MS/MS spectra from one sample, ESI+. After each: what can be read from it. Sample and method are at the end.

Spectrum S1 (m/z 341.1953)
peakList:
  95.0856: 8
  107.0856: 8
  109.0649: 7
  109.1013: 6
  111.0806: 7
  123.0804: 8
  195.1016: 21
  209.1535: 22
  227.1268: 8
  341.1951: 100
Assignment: C18H29O6+; most likely C18H28O6 as [M+H]+. No structure assigned. Estimated probability 0.86. Observed at 9.6 min.
Peak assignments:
95.0856: C7H11+
107.0856: C8H11+
109.0649: C7H9O+
109.1013: C8H13+
111.0806: C7H11O+
195.1016: C11H15O3+
209.1535: C13H21O2+
341.1951: C18H29O6+ precursor

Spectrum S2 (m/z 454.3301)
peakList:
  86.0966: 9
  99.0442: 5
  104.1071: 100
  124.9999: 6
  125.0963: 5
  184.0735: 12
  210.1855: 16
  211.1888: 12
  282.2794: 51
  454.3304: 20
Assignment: Likely the lipid LPC O-14:0 (C22H48NO6P, [M+H]+). Estimated probability 0.75. Observed at 9.9 min.
Peak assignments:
86.0966: C5H12N+
99.0442: C5H7O2+
104.1071: C5H14NO+
124.9999: C2H6O4P+
125.0963: C8H13O+
184.0735: C5H15NO4P+
210.1855: C13H24NO+
282.2794: C18H36NO+
454.3304: C22H49NO6P+ precursor

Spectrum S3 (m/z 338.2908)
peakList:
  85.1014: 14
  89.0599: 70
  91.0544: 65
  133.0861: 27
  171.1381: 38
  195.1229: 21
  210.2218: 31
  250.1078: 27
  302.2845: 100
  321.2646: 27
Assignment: Composition C17H40NO5+; not identified further. Estimated probability 0.99. Observed at 10.0 min.
Peak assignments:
85.1014: C6H13+
91.0544: C7H7+
171.1381: C10H19O2+
195.1229: C8H19O5+
210.2218: C14H28N+
321.2646: C17H37O5+

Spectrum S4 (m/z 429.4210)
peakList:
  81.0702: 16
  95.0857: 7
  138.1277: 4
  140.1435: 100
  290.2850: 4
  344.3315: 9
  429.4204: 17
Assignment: [M+H]+ of C29H52N2; a weak lead is CC(C)=CCNCCCCN(CC=C(C)C)CC1C(C)=CCC2C(C)(C)CCCC12C or something close to it. Estimated probability 0.51. Observed at 9.6 min.
Possible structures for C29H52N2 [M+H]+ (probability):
CC(C)=CCNCCCCN(CC=C(C)C)CC1C(C)=CCC2C(C)(C)CCCC12C (0.43)
not listed (0.57)
Peak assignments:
81.0702: C6H9+
95.0857: C7H11+
138.1277: C9H16N+
140.1435: C9H18N+
290.2850: C20H36N+
344.3315: C24H42N+
429.4204: C29H53N2+ precursor

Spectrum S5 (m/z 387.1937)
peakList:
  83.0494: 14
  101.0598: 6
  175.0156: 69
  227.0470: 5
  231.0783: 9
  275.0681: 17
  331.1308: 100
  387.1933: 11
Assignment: Formula candidates: C19H32O6P+ (score 0.66, explains 92%); C24H28NaO3+ (score 0.09, explains 92%). Assuming C19H32O6P+: fragment formulas: 331.1308 C15H24O6P+, 275.0681 C11H16O6P+, 231.0783 C10H16O4P+, 227.0470 C10H12O4P+, 175.0156 C6H8O4P+, 101.0598 C5H9O2+, 83.0494 C5H7O+. Losses from the precursor: C4H8 to 331.1308. Observed at 9.6 min.

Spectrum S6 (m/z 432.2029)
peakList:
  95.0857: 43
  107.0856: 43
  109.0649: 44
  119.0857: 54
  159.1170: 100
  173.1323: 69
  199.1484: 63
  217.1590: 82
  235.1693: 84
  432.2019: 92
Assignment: Formula candidates: C23H30NO7+ (score 0.60, explains 100%). Assuming C23H30NO7+: assigned ions: 235.1693 C15H23O2+, 217.1590 C15H21O+, 199.1484 C15H19+, 173.1323 C13H17+, 159.1170 C12H15+, 119.0857 C9H11+, 109.0649 C7H9O+, 107.0856 C8H11+, 95.0857 C7H11+. Observed at 9.8 min.

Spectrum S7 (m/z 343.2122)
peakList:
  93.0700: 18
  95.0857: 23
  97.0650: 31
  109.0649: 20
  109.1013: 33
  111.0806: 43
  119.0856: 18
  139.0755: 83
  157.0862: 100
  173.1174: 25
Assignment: C18H31O6+; most likely C18H30O6 as [M+H]+. No structure assigned. Estimated probability 0.84. Observed at 9.7 min.
Peak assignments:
93.0700: C7H9+
95.0857: C7H11+
97.0650: C6H9O+
109.0649: C7H9O+
109.1013: C8H13+
111.0806: C7H11O+
119.0856: C9H11+
139.0755: C8H11O2+
157.0862: C8H13O3+
173.1174: C9H17O3+

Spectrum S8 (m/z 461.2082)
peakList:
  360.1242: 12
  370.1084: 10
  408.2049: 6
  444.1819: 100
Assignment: Formula candidates: C19H35N4O5P2+ (score 0.12, explains 100%). Losses from the precursor: NH3 to 444.1819. Observed at 9.6 min.

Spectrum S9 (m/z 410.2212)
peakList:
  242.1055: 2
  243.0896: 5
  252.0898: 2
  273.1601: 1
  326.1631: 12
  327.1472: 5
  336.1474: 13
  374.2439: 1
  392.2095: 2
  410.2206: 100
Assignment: Best ion formula, uncertain: C21H33ClN3O3+. Estimated probability 0.57. Observed at 9.8 min.
Peak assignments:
242.1055: C11H17ClN3O+
243.0896: C11H16ClN2O2+
252.0898: C12H15ClN3O+
273.1601: C16H21N2O2+
326.1631: C16H25ClN3O2+
327.1472: C16H24ClN2O3+
336.1474: C17H23ClN3O2+
374.2439: C21H32N3O3+
392.2095: C21H31ClN3O2+
410.2206: C21H33ClN3O3+ precursor

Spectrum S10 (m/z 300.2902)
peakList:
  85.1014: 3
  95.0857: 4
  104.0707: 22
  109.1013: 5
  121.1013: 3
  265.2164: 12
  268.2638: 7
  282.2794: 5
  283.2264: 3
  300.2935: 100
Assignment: Losses from the precursor: H2O to 282.2794, CH4O to 268.2638. Low-mass fragments fit 104.0707 C4H10NO2+, 95.0857 C7H11+, 85.1014 C6H13+. Observed at 10.0 min.

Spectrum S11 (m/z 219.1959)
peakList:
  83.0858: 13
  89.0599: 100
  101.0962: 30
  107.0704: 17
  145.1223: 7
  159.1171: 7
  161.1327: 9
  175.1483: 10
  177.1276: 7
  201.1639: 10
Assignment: [M+H]+ of C12H26O3; a weak lead is 1-[2-(2-butoxyethoxy)ethoxy]butane, CCCCOCCOCCOCCCC or something close to it. Estimated probability 0.51. Observed at 9.9 min.
Peak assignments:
83.0858: C6H11+
101.0962: C6H13O+
107.0704: C4H11O3+
145.1223: C8H17O2+

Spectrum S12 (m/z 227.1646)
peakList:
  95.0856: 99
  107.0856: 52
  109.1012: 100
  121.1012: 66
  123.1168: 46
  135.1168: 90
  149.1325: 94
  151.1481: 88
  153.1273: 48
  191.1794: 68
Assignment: [M+H]+ of C13H22O3; a weak lead is Methyl dihydrojasmonate, CCCCCC1C(=O)CCC1CC(=O)OC or something close to it. Estimated probability 0.50. Observed at 9.7 min.
Possible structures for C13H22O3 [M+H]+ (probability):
Methyl dihydrojasmonate, CCCCCC1C(=O)CCC1CC(=O)OC (0.44)
not listed (0.56)
Peak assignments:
95.0856: C7H11+
107.0856: C8H11+
109.1012: C8H13+
123.1168: C9H15+
135.1168: C10H15+
149.1325: C11H17+
151.1481: C11H19+
153.1273: C10H17O+

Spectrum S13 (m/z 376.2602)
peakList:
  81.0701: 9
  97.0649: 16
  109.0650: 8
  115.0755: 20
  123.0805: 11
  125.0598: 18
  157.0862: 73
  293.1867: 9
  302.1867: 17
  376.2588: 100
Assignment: C21H34N3O3+; most likely C21H33N3O3 as [M+H]+. No structure assigned. Estimated probability 0.87. Observed at 9.5 min.
Possible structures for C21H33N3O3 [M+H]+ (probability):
CC(C)(C)C(=O)Nc1cc(NC(=O)C(C)(C)C)cc(NC(=O)C(C)(C)C)c1 (0.27)
not listed (0.73)
Peak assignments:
81.0701: C6H9+
97.0649: C6H9O+
109.0650: C7H9O+
115.0755: C6H11O2+
125.0598: C7H9O2+
157.0862: C8H13O3+
293.1867: C16H25N2O3+
302.1867: C17H24N3O2+
376.2588: C21H34N3O3+ precursor

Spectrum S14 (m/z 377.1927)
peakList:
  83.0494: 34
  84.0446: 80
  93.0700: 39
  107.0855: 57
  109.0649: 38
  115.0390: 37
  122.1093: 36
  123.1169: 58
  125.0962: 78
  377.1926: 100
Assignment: Best ion formula, uncertain: C19H30NaO6+. Another ion of the same compound would help confirm this. Estimated probability 0.56. Observed at 9.8 min.
Peak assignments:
83.0494: C5H7O+
93.0700: C7H9+
107.0855: C8H11+
109.0649: C7H9O+
115.0390: C5H7O3+
123.1169: C9H15+
125.0962: C8H13O+
377.1926: C19H30NaO6+ precursor

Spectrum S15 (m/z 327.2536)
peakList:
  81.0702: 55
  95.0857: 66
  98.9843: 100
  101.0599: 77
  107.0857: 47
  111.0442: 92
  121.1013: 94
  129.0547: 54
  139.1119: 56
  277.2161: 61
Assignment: C19H35O4+; most likely C19H34O4 as [M+H]+. No structure assigned. Estimated probability 0.83. Observed at 9.6 min.
Peak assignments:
81.0702: C6H9+
95.0857: C7H11+
101.0599: C5H9O2+
107.0857: C8H11+
111.0442: C6H7O2+
129.0547: C6H9O3+
139.1119: C9H15O+
277.2161: C18H29O2+

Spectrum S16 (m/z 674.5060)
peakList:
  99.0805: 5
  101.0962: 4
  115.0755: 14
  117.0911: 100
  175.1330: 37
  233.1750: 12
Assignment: Likely PPG (11), CC(O)COC(C)COC(C)COC(C)COC(C)COC(C)COC(C)COC(C)COC(C)COC(C)COC(C)CO (C33H68O12, [M+NH4]+). Estimated probability 0.71. Observed at 9.5 min.
Possible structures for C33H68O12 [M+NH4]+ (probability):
PPG (11), CC(O)COC(C)COC(C)COC(C)COC(C)COC(C)COC(C)COC(C)COC(C)COC(C)COC(C)CO (0.71)
not listed (0.29)
Peak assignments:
99.0805: C6H11O+
101.0962: C6H13O+
115.0755: C6H11O2+
117.0911: C6H13O2+
175.1330: C9H19O3+
233.1750: C12H25O4+

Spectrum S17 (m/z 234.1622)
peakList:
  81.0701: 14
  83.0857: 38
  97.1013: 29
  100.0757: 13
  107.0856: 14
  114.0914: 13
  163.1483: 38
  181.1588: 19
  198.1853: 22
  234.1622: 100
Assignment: [M+H]+ of C12H24ClNO; a weak lead is 12-chlorododecanamide, NC(=O)CCCCCCCCCCCCl or something close to it. Estimated probability 0.68. Observed at 9.8 min.
Possible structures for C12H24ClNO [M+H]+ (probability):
12-chlorododecanamide, NC(=O)CCCCCCCCCCCCl (0.68)
not listed (0.32)
Peak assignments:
81.0701: C6H9+
83.0857: C6H11+
97.1013: C7H13+
100.0757: C5H10NO+
107.0856: C8H11+
114.0914: C6H12NO+
198.1853: C12H24NO+
234.1622: C12H25ClNO+ precursor

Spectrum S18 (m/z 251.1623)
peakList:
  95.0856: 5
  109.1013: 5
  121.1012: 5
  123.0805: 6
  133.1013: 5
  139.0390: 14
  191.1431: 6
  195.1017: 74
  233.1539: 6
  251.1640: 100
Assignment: Low-mass fragments fit 139.0390 C7H7O3+, 109.1013 C8H13+, 95.0856 C7H11+. Observed at 9.7 min.

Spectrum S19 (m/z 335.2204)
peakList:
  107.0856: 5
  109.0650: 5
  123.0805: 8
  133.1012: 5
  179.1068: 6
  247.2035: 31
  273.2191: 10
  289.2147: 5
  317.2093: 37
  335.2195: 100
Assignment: C18H32NaO4+; most likely C18H32O4 as [M+Na]+. No structure assigned. Estimated probability 0.79. Observed at 9.7 min.
Peak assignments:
107.0856: C8H11+
109.0650: C7H9O+
179.1068: C11H15O2+
247.2035: C15H28NaO+
273.2191: C17H30NaO+
289.2147: C17H30NaO2+
317.2093: C18H30NaO3+
335.2195: C18H32NaO4+ precursor

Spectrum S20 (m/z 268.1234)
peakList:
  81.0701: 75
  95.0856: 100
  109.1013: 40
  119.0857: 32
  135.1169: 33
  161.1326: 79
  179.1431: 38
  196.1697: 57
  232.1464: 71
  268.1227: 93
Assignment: Losses from the precursor: HCl to 232.1464. Observed at 9.8 min.

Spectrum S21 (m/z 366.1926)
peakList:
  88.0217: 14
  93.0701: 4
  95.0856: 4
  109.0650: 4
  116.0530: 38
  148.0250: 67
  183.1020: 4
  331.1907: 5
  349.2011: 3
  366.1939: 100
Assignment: Low-mass fragments fit 109.0650 C7H9O+, 95.0856 C7H11+, 93.0701 C7H9+. Observed at 9.7 min.

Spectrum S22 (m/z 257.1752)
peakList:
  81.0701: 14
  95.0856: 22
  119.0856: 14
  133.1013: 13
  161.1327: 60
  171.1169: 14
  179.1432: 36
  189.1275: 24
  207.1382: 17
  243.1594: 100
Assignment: Tentatively the lipid FA 13:2;O2 methyl ester (C14H24O4, [M+H]+). Estimated probability 0.56. Observed at 9.6 min.
Peak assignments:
81.0701: C6H9+
95.0856: C7H11+
119.0856: C9H11+
161.1327: C12H17+
171.1169: C13H15+
179.1432: C12H19O+
189.1275: C13H17O+
207.1382: C13H19O2+
243.1594: C13H23O4+

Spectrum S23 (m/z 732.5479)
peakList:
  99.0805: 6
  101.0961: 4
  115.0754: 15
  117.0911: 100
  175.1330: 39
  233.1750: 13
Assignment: Likely PPG (12), CC(O)COC(C)COC(C)COC(C)COC(C)COC(C)COC(C)COC(C)COC(C)COC(C)COC(C)COC(C)CO (C36H74O13, [M+NH4]+). Likely class: Organooxygen compounds. Estimated probability 0.89. Observed at 9.8 min.
Possible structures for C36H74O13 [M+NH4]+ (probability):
PPG (12), CC(O)COC(C)COC(C)COC(C)COC(C)COC(C)COC(C)COC(C)COC(C)COC(C)COC(C)COC(C)CO (0.89)
not listed (0.11)
Peak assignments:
99.0805: C6H11O+
101.0961: C6H13O+
115.0754: C6H11O2+
117.0911: C6H13O2+
175.1330: C9H19O3+
233.1750: C12H25O4+

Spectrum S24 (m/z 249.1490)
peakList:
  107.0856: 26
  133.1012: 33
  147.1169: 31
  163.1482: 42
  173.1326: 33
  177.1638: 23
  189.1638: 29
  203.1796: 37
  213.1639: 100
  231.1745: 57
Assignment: Composition C15H21O3+; not identified further. Estimated probability 0.94. Observed at 9.9 min.
Peak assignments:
107.0856: C8H11+
147.1169: C11H15+
163.1482: C12H19+
173.1326: C13H17+
177.1638: C13H21+

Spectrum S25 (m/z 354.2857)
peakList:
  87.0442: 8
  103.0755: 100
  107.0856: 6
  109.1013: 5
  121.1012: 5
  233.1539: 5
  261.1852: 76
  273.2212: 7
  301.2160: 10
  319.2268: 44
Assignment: Low-mass fragments fit 107.0856 C8H11+, 103.0755 C5H11O2+, 87.0442 C4H7O2+. Observed at 9.9 min.

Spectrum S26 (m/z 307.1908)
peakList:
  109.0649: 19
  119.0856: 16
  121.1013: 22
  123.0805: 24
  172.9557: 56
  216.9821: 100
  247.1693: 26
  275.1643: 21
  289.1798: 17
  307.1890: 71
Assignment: Composition C18H27O4+; not identified further. Estimated probability 1.00. Observed at 9.9 min.
Peak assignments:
109.0649: C7H9O+
119.0856: C9H11+
247.1693: C16H23O2+
275.1643: C17H23O3+
289.1798: C18H25O3+
307.1890: C18H27O4+ precursor

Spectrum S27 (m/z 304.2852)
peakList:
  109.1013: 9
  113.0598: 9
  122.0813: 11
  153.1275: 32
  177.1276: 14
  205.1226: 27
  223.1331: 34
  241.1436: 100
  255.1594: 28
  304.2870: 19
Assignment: Composition C17H38NO3+; not identified further. This scan alone may not settle the call. Much of the strong signal is not assigned to this ion. Observed at 9.5 min.

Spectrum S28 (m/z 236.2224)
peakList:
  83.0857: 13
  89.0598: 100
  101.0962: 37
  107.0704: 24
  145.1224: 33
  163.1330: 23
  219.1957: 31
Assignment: Likely 1-[2-(2-butoxyethoxy)ethoxy]butane, CCCCOCCOCCOCCCC (C12H26O3, [M+NH4]+). Likely class: Organooxygen compounds. Estimated probability 0.80. Observed at 9.9 min.
Possible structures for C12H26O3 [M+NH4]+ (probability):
1-[2-(2-butoxyethoxy)ethoxy]butane, CCCCOCCOCCOCCCC (0.80)
not listed (0.20)
Peak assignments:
83.0857: C6H11+
101.0962: C6H13O+
107.0704: C4H11O3+
163.1330: C8H19O3+
219.1957: C12H27O3+

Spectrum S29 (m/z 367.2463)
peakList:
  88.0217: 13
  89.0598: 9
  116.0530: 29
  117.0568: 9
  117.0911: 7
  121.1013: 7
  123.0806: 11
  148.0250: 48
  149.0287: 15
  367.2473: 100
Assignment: Composition C19H36NaO5+; not identified further. Another ion of the same compound would help confirm this. Observed at 9.6 min.

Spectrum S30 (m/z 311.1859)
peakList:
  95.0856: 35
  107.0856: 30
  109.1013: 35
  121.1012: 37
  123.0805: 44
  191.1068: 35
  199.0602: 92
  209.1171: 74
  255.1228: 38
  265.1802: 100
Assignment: C17H27O5+; most likely C17H26O5 as [M+H]+. No structure assigned. Estimated probability 0.78. Observed at 9.8 min.
Peak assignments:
95.0856: C7H11+
107.0856: C8H11+
109.1013: C8H13+
191.1068: C12H15O2+
199.0602: C9H11O5+
209.1171: C12H17O3+
255.1228: C13H19O5+
265.1802: C16H25O3+

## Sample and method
Source given for the study: environmental samples
Mass spectrometer: Q Exactive
Preparation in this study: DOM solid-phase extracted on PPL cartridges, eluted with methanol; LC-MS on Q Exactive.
Setting: water depth 2 m
Extract: PPL solid-phase extraction, methanol
Material: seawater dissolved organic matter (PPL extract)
Project: DOM - Patagonia Fjord
